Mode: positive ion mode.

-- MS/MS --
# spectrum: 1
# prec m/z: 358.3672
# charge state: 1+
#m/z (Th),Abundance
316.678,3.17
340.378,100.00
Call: Best ion formula, uncertain: C22H48NO2+. This scan alone may not settle the call. Some main peaks are unassigned, so the spectrum may be mixed. tR 56.5 min. Collision energy 35.

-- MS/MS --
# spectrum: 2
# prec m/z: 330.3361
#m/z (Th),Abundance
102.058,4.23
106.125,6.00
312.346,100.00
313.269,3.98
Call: Best ion formula, uncertain: C20H44NO2+. Some main peaks are unassigned, so the spectrum may be mixed. tR 56.5 min. Collision energy 35.

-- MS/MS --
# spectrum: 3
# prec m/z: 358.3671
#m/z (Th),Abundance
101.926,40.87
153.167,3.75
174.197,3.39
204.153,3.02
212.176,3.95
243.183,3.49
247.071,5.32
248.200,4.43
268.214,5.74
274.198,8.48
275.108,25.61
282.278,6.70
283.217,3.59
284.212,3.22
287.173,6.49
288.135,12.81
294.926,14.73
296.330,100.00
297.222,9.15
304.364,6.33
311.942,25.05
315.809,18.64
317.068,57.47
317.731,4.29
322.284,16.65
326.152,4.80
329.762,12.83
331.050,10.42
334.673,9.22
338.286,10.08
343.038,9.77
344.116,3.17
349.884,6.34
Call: Best ion formula, uncertain: C22H48NO2+. Some main peaks are unassigned, so the spectrum may be mixed. tR 56.5 min. Collision energy 35.

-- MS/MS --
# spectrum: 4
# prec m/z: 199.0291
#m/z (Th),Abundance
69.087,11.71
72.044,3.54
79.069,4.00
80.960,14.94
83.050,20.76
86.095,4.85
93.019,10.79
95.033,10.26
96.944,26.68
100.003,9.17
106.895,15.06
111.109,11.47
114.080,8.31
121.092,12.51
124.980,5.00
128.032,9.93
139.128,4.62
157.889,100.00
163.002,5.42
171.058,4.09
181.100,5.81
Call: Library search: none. No formula scored well. By mass alone: 83.050 C5H7O+. tR 56.6 min. Collision energy 35.

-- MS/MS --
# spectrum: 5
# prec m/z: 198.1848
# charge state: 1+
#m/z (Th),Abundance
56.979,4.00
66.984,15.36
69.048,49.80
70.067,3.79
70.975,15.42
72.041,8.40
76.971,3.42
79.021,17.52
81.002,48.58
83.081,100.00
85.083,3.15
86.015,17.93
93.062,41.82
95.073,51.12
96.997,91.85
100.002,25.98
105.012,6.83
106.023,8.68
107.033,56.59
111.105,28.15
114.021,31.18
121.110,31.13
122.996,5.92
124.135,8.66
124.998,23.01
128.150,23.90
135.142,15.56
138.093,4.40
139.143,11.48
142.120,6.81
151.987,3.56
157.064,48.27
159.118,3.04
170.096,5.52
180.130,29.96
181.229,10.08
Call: Best ion formula, uncertain: C12H24NO+. Some main peaks are unassigned, so the spectrum may be mixed. tR 56.8 min. Collision energy 35.

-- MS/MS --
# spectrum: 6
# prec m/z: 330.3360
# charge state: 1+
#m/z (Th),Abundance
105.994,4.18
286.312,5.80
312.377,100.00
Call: Best ion formula, uncertain: C20H44NO2+. Some main peaks are unassigned, so the spectrum may be mixed. tR 56.9 min. Collision energy 35.

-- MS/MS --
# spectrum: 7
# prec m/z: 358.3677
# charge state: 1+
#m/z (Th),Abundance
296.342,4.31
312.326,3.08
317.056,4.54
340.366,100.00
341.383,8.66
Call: Best ion formula, uncertain: C22H48NO2+. Some main peaks are unassigned, so the spectrum may be mixed. tR 56.9 min. Collision energy 35.

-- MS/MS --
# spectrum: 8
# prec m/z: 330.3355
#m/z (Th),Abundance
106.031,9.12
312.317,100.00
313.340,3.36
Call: Best ion formula, uncertain: C20H44NO2+. This scan alone may not settle the call. Some main peaks are unassigned, so the spectrum may be mixed. tR 57.0 min. Collision energy 35.

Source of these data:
Mass spectrometer: LTQ-FT (Thermo Fisher Scientific)
This injection: blank injection
Data set: LC-MS analysis of parsley
